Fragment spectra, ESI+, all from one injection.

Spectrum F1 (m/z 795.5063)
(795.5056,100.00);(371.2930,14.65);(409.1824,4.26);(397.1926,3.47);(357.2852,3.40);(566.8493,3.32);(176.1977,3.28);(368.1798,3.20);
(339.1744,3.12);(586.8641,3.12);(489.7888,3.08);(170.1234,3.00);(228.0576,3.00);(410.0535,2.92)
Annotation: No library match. No confident formula. Retention 6.3 min.

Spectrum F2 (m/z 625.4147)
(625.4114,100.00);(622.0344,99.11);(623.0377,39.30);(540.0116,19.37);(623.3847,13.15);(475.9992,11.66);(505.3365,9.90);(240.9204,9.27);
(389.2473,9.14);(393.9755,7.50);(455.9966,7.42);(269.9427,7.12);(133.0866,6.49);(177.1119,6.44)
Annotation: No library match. No confident formula. Small ions: 133.0866 C6H13O3+. Retention 8.7 min.

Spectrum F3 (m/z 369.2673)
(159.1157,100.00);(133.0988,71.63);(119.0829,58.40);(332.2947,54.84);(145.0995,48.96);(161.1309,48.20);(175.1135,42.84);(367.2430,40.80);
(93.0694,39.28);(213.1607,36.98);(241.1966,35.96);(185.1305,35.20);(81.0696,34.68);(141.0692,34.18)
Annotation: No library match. No confident formula. Small ions: 141.0692 C11H9+, 93.0694 C7H9+, 81.0696 C6H9+. Retention 5.6 min.

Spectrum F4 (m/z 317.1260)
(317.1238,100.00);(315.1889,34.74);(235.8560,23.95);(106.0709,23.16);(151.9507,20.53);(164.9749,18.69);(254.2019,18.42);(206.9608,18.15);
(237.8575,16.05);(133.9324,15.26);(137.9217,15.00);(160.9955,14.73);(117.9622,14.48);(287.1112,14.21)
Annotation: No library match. No confident formula. Retention 13.3 min.

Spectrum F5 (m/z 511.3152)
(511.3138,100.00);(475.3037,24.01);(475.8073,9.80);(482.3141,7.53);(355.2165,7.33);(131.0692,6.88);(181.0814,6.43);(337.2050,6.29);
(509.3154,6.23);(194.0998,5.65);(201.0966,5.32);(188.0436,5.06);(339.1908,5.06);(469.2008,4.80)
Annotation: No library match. No confident formula. Retention 6.7 min.

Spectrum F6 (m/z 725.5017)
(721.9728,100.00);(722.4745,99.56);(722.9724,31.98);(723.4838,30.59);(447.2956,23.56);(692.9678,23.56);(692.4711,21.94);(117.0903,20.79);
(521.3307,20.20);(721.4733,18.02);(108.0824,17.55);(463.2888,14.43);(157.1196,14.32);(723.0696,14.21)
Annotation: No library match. No confident formula. Retention 8.6 min.

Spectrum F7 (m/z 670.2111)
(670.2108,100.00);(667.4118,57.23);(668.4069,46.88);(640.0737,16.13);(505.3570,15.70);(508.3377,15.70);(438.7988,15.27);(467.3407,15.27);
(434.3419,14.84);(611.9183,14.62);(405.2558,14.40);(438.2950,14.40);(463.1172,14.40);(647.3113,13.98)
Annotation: Ion formula probably C32H33N5NaO10+. Some main peaks are unassigned, so the spectrum may be mixed. Retention 13.4 min.

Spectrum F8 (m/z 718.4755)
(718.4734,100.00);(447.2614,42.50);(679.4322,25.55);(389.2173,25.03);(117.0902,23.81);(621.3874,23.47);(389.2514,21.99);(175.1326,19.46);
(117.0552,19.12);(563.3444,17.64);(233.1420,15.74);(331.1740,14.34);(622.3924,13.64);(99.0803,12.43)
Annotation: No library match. No confident formula. Small ions: 117.0552 C5H9O3+, 99.0803 C6H11O+. Retention 8.8 min.

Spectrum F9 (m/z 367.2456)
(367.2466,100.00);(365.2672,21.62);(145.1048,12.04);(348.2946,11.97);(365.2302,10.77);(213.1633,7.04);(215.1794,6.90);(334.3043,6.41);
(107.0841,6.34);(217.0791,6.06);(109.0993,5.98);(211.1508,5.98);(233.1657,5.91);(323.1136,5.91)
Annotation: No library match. No confident formula. Retention 5.5 min.

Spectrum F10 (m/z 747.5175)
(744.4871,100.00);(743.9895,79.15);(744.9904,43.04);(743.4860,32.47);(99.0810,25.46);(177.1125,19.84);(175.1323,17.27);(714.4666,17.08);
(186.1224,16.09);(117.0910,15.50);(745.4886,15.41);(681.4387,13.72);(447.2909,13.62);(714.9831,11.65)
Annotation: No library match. No confident formula. Small ions: 117.0910 C6H13O2+, 99.0810 C6H11O+. Retention 8.6 min.

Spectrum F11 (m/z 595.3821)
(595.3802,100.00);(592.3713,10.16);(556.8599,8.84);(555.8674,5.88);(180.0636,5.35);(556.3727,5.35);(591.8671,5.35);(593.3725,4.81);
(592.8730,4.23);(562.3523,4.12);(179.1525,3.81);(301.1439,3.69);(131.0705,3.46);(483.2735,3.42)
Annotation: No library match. No confident formula. Small ions: 131.0705 C6H11O3+. Retention 7.2 min.

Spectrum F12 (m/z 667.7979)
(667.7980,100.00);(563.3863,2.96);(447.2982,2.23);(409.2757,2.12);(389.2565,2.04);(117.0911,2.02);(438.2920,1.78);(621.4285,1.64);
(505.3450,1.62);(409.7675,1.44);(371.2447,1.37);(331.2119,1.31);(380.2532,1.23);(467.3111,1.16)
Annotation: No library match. No confident formula. Small ions: 117.0911 C6H13O2+. Retention 10.7 min.

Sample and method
Organism or sample type: Mus musculus
Instrument: maXis
Study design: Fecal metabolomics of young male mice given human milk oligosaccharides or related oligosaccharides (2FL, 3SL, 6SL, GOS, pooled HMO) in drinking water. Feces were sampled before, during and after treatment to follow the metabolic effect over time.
This injection: time: day of treatment: d6; treatment stage: Treatment; treatment: drinking water only (control); method: C18 reverse phase, positive ESI LC-MS/MS; material: feces
